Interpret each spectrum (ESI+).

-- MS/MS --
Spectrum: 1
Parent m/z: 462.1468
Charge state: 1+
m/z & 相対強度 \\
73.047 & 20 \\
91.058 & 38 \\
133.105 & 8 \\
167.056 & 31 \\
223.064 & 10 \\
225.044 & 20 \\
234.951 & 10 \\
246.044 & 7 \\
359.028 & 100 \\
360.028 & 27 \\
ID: Reads as siloxane background ion. Estimated probability 0.95. Retention 59.2 min. CE 30.

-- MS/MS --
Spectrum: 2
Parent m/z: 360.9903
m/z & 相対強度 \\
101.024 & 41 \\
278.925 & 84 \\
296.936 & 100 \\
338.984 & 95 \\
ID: Reads as inorganic or metal-containing ion. Estimated probability 0.80. Retention 59.4 min. CE 30.

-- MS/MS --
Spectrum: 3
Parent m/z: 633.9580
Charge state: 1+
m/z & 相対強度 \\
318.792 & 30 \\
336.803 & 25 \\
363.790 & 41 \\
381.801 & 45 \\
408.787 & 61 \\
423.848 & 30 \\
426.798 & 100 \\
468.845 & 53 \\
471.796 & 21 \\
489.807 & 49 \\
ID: Reads as inorganic or metal-containing ion. Estimated probability 0.80. Retention 59.4 min. CE 30.

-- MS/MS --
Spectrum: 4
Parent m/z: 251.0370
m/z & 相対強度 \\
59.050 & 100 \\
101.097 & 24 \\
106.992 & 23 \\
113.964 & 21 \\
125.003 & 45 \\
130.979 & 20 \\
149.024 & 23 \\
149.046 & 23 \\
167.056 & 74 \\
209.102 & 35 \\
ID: Formula: undetermined. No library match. The spectrum may be mixed. Retention 59.5 min. CE 30.

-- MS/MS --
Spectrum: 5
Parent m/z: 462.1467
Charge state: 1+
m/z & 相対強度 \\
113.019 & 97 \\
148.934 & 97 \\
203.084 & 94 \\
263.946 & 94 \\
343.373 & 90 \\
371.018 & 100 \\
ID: Reads as siloxane background ion. A better scan would help confirm this. Estimated probability 0.93. Retention 59.5 min. CE 30.

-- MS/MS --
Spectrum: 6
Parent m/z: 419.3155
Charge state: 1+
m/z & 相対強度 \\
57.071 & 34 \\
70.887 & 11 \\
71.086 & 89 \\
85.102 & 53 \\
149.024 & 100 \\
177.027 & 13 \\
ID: C26H43O4+; most likely C26H42O4 as [M+H]+. No structure assigned. Estimated probability 0.98. Retention 59.3 min. CE 30.
Possible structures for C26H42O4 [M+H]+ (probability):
- 0.30 Diisononyl phthalate, CC(C)CCCCCCOC(=O)c1ccccc1C(=O)OCCCCCCC(C)C
- 0.05 Bis(3,5,5-trimethylhexyl) phthalate, CC(CCOC(=O)c1ccccc1C(=O)OCCC(C)CC(C)(C)C)CC(C)(C)C
- 0.03 bis(2,4-dimethylheptyl) benzene-1,2-dicarboxylate, CCCC(C)CC(C)COC(=O)c1ccccc1C(=O)OCC(C)CC(C)CCC
- 0.62 other

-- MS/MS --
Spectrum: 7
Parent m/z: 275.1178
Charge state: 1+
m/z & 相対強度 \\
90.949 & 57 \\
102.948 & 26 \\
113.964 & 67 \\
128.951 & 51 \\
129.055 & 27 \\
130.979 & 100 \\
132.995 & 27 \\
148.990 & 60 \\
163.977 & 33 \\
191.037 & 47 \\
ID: Likely iron adduct ion: FeC11H25NO3+. Estimated probability 0.91. Retention 59.4 min. CE 30.

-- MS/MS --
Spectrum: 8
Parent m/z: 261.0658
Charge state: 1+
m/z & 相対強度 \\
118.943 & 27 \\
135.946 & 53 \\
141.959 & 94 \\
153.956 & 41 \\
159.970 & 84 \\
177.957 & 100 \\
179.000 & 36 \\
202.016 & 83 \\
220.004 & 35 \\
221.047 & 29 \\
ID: Likely iron adduct ion: FeC9H19NO4+. Estimated probability 0.83. Retention 59.5 min. CE 30.

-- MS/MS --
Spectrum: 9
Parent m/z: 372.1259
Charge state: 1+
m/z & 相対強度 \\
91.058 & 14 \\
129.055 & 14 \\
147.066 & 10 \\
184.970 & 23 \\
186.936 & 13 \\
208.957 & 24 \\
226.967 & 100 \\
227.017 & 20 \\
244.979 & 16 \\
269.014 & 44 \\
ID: Formula: undetermined. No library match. Retention 59.3 min. CE 30.

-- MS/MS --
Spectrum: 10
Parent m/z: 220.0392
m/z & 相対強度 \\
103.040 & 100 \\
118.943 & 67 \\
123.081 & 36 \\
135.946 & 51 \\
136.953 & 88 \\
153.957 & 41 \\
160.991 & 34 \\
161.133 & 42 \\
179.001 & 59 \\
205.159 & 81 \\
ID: Likely iron adduct ion: FeC7H16O4+. Estimated probability 0.63. Retention 59.2 min. CE 30.

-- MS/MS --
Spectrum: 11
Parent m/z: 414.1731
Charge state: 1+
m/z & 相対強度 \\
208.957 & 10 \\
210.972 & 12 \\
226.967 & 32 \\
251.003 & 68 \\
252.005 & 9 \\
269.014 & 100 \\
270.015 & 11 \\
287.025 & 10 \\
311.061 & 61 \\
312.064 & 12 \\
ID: Likely iron adduct ion: FeC16H38O6S+. Estimated probability 0.77. Retention 59.4 min. CE 30.

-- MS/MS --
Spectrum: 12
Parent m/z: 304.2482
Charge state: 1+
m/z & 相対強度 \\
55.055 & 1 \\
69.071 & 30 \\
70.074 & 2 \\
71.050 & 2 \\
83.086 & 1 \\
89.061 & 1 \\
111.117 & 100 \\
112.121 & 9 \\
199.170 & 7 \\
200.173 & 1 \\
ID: Likely 2,2,4-Trimethyl-1,3-pentadienol diisobutyrate, CC(C)C(=O)OCC(C)(C)C(OC(=O)C(C)C)C(C)C (C16H30O4, [M+NH4]+). Class: Carboxylic acids and derivatives. Estimated probability 0.87. Retention 59.3 min. CE 30.
Possible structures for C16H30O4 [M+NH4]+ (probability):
- 0.87 2,2,4-Trimethyl-1,3-pentadienol diisobutyrate, CC(C)C(=O)OCC(C)(C)C(OC(=O)C(C)C)C(C)C
- 0.04 (3-butanoyloxy-2,2,4-trimethylpentyl) butanoate, CCCC(=O)OCC(C)(C)C(OC(=O)CCC)C(C)C
- 0.09 other

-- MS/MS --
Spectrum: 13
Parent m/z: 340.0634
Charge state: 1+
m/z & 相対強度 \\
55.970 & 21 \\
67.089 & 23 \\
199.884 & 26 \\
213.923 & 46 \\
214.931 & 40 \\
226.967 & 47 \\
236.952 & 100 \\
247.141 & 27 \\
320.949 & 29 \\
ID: Reads as inorganic or metal-containing ion. Estimated probability 0.80. Retention 59.4 min. CE 30.

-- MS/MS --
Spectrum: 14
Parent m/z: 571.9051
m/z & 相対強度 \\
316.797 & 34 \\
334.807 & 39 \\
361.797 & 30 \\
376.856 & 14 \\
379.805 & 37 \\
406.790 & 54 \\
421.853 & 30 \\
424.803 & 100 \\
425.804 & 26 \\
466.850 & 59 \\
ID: Reads as inorganic or metal-containing ion. Estimated probability 0.80. Retention 59.4 min. CE 30.

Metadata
Organism listed for the study: Reticulitermes speratus
Mass spectrometer: Q Exactive
This injection: sex: male; isolate: PKMC_MT552; tissue: Primary king midgut content
